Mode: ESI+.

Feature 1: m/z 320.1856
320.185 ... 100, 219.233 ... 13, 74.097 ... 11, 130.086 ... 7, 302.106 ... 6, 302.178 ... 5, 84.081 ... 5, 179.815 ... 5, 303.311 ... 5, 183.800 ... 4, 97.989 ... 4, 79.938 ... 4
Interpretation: Best ion formula, uncertain: C18H26NO4+. Elutes at 2.0 min.

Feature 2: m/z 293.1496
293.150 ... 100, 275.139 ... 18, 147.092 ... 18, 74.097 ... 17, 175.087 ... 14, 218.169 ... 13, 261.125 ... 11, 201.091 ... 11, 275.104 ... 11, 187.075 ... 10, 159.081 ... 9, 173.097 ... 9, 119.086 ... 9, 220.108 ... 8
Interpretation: Best ion formula, uncertain: C15H21N2O4+. Elutes at 2.2 min.
Peak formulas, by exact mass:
293.150 C15H21N2O4+ precursor
261.125 C14H17N2O3+ (loss of CH4O)
187.075 C12H11O2+
175.087 C10H11N2O+
173.097 C12H13O+
159.081 C11H11O+
147.092 C9H11N2+
119.086 C9H11+
74.097 C4H12N+

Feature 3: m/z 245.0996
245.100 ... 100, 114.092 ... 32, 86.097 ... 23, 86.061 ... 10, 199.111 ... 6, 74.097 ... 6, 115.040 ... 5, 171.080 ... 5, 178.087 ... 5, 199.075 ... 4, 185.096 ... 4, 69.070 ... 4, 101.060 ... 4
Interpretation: Low-mass fragments fit 114.092 C6H12NO+, 101.060 C5H9O2+, 86.097 C5H12N+, 86.061 C4H8NO+, 69.070 C5H9+. Often a marker: 86.097 (leucine or isoleucine immonium); isomers are possible. Elutes at 2.1 min.

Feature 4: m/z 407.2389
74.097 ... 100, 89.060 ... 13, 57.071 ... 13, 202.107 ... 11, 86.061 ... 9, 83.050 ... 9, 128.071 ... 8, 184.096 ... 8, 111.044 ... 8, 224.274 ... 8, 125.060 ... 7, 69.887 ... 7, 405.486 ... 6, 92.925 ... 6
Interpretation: Best ion formula, uncertain: C18H35N2O8+. Another ion of the same compound would help confirm this. Elutes at 2.0 min.
Peak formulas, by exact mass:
202.107 C9H16NO4+
184.096 C9H14NO3+
128.071 C6H10NO2+
125.060 C7H9O2+
111.044 C6H7O2+
89.060 C4H9O2+
86.061 C4H8NO+
83.050 C5H7O+
74.097 C4H12N+
57.071 C4H9+

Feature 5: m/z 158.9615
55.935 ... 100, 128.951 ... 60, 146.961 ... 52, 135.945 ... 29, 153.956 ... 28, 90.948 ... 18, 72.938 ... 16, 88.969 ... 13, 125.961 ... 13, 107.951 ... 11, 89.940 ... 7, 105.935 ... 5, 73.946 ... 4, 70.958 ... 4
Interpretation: Likely inorganic or metal-containing ion. Elutes at 1.9 min.

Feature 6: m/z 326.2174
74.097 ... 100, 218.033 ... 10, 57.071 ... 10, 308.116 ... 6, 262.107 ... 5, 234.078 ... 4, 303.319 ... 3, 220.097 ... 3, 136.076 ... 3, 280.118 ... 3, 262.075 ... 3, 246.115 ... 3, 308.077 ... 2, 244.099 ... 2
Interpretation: Low-mass fragments fit 74.097 C4H12N+. Tentative formulas, best first: C14H32NO7+ (score 0.22, explains 33%). Elutes at 1.9 min.

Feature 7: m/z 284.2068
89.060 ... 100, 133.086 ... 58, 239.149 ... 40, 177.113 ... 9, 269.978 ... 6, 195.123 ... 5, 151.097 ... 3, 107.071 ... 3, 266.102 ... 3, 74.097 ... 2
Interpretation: [M+NH4]+ of C12H26O6; best candidate, uncertain: 3,6,9,12,15-Pentaoxaheptadecan-1-ol, CCOCCOCCOCCOCCOCCO. Elutes at 1.8 min.
Peak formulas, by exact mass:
239.149 C10H23O6+ (loss of C2H7N)
195.123 C8H19O5+ (loss of C4H11NO)
133.086 C6H13O3+
89.060 C4H9O2+
Possible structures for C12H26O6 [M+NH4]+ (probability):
3,6,9,12,15-Pentaoxaheptadecan-1-ol, CCOCCOCCOCCOCCOCCO (0.54)
none of these (0.46)

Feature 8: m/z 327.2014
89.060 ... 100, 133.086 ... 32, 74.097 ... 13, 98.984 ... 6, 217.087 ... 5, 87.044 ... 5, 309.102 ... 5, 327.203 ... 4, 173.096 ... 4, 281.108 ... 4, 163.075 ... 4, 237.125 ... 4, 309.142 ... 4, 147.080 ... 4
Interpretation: [M+H]+ of C14H30O8; best candidate, uncertain: heptaethylene glycol, OCCOCCOCCOCCOCCOCCOCCO. Elutes at 2.6 min.
Peak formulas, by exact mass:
327.203 C14H31O8+ precursor
173.096 C12H13O+
133.086 C6H13O3+
89.060 C4H9O2+
87.044 C4H7O2+
Possible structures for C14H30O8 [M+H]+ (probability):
heptaethylene glycol, OCCOCCOCCOCCOCCOCCOCCO (0.58)
none of these (0.42)

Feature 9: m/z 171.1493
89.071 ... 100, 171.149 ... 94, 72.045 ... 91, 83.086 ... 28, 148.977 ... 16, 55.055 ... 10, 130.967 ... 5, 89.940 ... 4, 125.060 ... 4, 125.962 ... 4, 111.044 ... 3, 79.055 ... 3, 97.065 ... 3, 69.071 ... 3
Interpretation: C9H19N2O+; most likely C9H18N2O as [M+H]+. No structure assigned. Elutes at 1.8 min.
Peak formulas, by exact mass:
171.149 C9H19N2O+ precursor
89.071 C3H9N2O+ (loss of C6H10)
83.086 C6H11+ (loss of C3H8N2O)
72.045 C3H6NO+ (loss of C6H13N)
55.055 C4H7+
Possible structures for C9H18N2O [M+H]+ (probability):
3-Cyclohexyl-1,1-dimethylurea, CN(C)C(=O)NC1CCCCC1 (0.14)
none of these (0.86)

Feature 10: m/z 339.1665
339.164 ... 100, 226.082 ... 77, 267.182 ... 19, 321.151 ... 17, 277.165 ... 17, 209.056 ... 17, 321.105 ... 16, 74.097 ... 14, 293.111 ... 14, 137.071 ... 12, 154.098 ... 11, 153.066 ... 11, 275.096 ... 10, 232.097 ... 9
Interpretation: Low-mass fragments fit 154.098 C7H12N3O+, 137.071 C7H9N2O+, 74.097 C4H12N+. Tentative formulas, best first: C15H23N4O5+ (score 0.18, explains 54%). Elutes at 2.1 min.

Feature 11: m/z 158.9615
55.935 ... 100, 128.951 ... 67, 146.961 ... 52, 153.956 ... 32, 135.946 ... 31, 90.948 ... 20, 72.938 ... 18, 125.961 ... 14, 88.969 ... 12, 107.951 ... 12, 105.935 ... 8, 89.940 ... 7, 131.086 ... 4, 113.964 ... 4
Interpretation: Likely inorganic or metal-containing ion. Elutes at 2.3 min.

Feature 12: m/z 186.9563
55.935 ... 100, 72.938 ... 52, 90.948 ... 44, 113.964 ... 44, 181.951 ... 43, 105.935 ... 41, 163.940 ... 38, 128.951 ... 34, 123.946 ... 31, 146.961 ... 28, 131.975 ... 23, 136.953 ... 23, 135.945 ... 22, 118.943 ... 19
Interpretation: Likely inorganic or metal-containing ion. Elutes at 2.5 min.

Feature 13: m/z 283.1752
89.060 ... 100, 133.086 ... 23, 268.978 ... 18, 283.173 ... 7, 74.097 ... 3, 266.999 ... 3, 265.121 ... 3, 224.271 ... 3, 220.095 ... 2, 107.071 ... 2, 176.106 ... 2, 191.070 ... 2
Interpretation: [M+H]+ of C12H26O7, probably Hexaethylene glycol, OCCOCCOCCOCCOCCOCCO. Elutes at 2.1 min.
Peak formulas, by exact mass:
283.173 C12H27O7+ precursor
133.086 C6H13O3+ (*CCOCCOCCO)
89.060 C4H9O2+ (*CCOCCO)
Possible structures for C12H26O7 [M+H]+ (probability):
Hexaethylene glycol, OCCOCCOCCOCCOCCOCCO (0.81)
none of these (0.19)

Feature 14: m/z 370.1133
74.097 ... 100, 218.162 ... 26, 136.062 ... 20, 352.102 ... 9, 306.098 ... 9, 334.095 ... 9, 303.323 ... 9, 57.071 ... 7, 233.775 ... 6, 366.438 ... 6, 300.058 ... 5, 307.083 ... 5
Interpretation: Best ion formula, uncertain: C16H20NO9+. A better scan would help confirm this. Elutes at 2.0 min.
Peak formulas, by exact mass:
307.083 C15H15O7+ (loss of CH5NO2)
306.098 C15H16NO6+ (loss of CH2O2 + H2O)
74.097 C4H12N+
57.071 C4H9+

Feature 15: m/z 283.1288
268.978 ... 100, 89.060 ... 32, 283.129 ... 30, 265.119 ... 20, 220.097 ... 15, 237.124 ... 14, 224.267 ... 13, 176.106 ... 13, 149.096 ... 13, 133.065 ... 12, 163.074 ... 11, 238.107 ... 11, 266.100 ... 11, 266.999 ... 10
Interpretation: Best ion formula, uncertain: C13H19N2O5+. Elutes at 1.9 min.

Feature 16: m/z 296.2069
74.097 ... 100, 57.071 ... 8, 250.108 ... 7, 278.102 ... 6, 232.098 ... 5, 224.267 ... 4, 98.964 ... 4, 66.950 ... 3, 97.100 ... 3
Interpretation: Low-mass fragments fit 74.097 C4H12N+. Tentative formulas, best first: C13H30NO6+ (score 0.36, explains 36%). Elutes at 2.1 min.

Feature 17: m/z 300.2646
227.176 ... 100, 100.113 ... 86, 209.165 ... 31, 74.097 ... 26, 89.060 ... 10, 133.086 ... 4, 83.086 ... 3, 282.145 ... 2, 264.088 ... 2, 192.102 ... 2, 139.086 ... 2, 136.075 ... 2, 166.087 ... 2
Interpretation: Tentative formulas, best first: C16H34N3O2+ (score 0.60, explains 54%). If right, neutral C16H33N3O2, [M+H]+. If C16H34N3O2+: main product ions: 227.176 C12H23N2O2+, 100.113 C6H14N+, 74.097 C4H12N+. Elutes at 2.2 min.

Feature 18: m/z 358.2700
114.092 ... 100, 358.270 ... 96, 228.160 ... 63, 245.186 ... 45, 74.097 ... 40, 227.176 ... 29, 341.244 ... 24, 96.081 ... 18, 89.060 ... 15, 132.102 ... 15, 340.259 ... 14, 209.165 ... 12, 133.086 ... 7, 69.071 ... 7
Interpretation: [M+H]+ of C18H35N3O4; best candidate, uncertain: 6-[6-(6-aminohexanoylamino)hexanoylamino]hexanoic acid, NCCCCCC(=O)NCCCCCC(=O)NCCCCCC(=O)O. Elutes at 2.3 min.
Peak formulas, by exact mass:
358.270 C18H36N3O4+ precursor
341.244 C18H33N2O4+ (loss of NH3)
228.160 C12H22NO3+
227.176 C12H23N2O2+
209.165 C12H21N2O+
132.102 C6H14NO2+
114.092 C6H12NO+
96.081 C6H10N+
74.097 C4H12N+
69.071 C5H9+
Possible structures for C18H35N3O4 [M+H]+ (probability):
6-[6-(6-aminohexanoylamino)hexanoylamino]hexanoic acid, NCCCCCC(=O)NCCCCCC(=O)NCCCCCC(=O)O (0.70)
none of these (0.30)

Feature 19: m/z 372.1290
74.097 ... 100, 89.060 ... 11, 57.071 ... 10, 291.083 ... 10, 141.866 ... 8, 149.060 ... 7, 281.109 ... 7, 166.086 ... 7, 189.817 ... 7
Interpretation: Best ion formula, uncertain: C16H22NO9+. A better scan would help confirm this. Elutes at 2.2 min.
Peak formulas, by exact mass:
166.086 C9H12NO2+
149.060 C9H9O2+
89.060 C4H9O2+
74.097 C4H12N+
57.071 C4H9+

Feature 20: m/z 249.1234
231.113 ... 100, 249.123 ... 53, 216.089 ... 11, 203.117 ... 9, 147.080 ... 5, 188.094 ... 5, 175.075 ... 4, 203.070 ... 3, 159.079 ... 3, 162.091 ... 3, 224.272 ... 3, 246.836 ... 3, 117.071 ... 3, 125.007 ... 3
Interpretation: C13H17N2O3+; most likely C13H16N2O3 as [M+H]+. No structure assigned. Elutes at 1.8 min.
Peak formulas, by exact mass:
249.123 C13H17N2O3+ precursor
231.113 C13H15N2O2+ (loss of H2O)
147.080 C10H11O+
Possible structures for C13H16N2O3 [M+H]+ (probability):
CC1=C(N2CC2)C(=O)C(CCO)=C(N2CC2)C1=O (0.07)
Cc1c(CO)c2c(n1C)C(=O)C=C(N(C)C)C2=O (0.07)
none of these (0.86)

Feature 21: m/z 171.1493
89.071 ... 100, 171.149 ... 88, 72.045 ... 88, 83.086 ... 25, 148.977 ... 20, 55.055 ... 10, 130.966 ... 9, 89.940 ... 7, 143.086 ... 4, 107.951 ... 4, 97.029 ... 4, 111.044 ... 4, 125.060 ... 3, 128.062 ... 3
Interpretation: C9H19N2O+; most likely C9H18N2O as [M+H]+. No structure assigned. Elutes at 2.5 min.
Peak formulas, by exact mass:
171.149 C9H19N2O+ precursor
89.071 C3H9N2O+ (loss of C6H10)
83.086 C6H11+ (loss of C3H8N2O)
72.045 C3H6NO+ (loss of C6H13N)
55.055 C4H7+
Possible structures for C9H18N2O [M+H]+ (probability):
3-Cyclohexyl-1,1-dimethylurea, CN(C)C(=O)NC1CCCCC1 (0.49)
none of these (0.51)

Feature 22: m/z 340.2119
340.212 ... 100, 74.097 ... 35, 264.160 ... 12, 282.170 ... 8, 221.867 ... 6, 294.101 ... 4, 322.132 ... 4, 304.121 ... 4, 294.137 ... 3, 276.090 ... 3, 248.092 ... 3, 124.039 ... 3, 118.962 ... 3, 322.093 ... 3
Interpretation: Best ion formula, uncertain: C18H30NO5+. Elutes at 2.3 min.
Peak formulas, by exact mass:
340.212 C18H30NO5+ precursor
282.170 C15H24NO4+ (loss of C3H6O)
264.160 C15H22NO3+ (loss of C3H8O2)
124.039 C6H6NO2+
74.097 C4H12N+

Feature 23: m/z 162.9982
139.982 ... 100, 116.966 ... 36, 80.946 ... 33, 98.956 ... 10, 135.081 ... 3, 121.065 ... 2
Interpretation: Likely inorganic or metal-containing ion. Elutes at 2.0 min.

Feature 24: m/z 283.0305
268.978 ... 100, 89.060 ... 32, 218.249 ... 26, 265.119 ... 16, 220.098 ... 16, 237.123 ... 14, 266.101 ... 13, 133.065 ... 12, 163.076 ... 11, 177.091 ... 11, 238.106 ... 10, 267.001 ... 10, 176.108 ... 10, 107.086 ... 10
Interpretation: Not annotated. Elutes at 1.9 min.

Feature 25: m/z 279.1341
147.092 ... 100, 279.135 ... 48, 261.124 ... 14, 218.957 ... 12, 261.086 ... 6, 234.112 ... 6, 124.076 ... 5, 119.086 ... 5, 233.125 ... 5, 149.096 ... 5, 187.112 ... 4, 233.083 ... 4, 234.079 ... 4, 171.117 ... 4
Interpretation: [M+H]+ of C14H18N2O4, probably alpha-ribazole, Cc1cc2ncn(C3OC(CO)C(O)C3O)c2cc1C. Likely class: Nucleoside and nucleotide analogues. Elutes at 2.1 min.
Peak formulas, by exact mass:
279.135 C14H19N2O4+ precursor
261.124 C14H17N2O3+ (loss of H2O)
234.112 C13H16NO3+ (loss of CH3NO)
187.112 C13H15O+ (loss of CH4N2O3)
171.117 C13H15+
147.092 C9H11N2+ (*n1cnc2cc(C)c(C)cc21)
124.076 C7H10NO+
119.086 C9H11+
Possible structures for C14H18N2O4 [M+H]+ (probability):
alpha-ribazole, Cc1cc2ncn(C3OC(CO)C(O)C3O)c2cc1C (0.78)
none of these (0.22)

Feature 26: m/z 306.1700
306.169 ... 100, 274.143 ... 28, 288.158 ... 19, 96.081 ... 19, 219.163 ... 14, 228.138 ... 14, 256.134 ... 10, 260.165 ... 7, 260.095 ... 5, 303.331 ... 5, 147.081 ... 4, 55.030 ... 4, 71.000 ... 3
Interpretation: C17H24NO4+; most likely C17H23NO4 as [M+H]+. No structure assigned. Elutes at 2.4 min.
Peak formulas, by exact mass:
306.169 C17H24NO4+ precursor
260.165 C16H22NO2+ (loss of CH2O2)
256.134 C16H18NO2+ (loss of CH6O2)
228.138 C15H18NO+ (loss of C2H6O3)
219.163 C14H21NO+•
147.081 C10H11O+
96.081 C6H10N+
Possible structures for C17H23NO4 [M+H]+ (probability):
COC1CC=C2CCN3CCCC4(O)COC(=O)C=C4C23C1 (0.20)
COC1CC=C2CCN3CCCC4(CO)OC(=O)C=C4C23C1 (0.06)
CCC1=CC2CC3(OC(=O)C=C13)C1CCC(C(OC)OC)N21 (0.04)
COC(=O)CCC1CC2=CC(=O)OC23CC1N1CCCCC13 (in silico) (0.03)
none of these (0.67)

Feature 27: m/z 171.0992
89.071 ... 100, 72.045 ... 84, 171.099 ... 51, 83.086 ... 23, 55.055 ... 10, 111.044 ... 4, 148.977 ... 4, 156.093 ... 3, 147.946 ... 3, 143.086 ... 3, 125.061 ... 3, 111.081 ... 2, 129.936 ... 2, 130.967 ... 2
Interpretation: No confident match or formula. Elutes at 2.4 min.

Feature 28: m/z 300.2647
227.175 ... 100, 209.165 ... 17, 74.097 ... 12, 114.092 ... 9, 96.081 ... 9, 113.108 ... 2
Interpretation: Best ion formula, uncertain: C16H34N3O2+. Elutes at 1.9 min.
Peak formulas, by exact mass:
227.175 C12H23N2O2+ (loss of C4H11N)
114.092 C6H12NO+
96.081 C6H10N+
74.097 C4H12N+

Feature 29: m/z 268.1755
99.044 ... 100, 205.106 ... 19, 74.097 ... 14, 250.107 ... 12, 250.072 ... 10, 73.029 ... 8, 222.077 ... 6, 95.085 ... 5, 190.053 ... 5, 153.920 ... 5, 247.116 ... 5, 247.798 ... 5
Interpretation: Low-mass fragments fit 74.097 C4H12N+. Tentative formulas, best first: C11H26NO6+ (score 0.38, explains 33%). Elutes at 1.8 min.

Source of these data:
Source given for the study: environmental samples
MS platform: Q Exactive HF
Preparation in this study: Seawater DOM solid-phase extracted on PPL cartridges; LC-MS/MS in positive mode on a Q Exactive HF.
Sample: method: LC-MS/MS positive mode, Q Exactive HF; material: seawater dissolved organic matter; extract: PPL solid-phase extraction; setting: incubation experiment E3
Data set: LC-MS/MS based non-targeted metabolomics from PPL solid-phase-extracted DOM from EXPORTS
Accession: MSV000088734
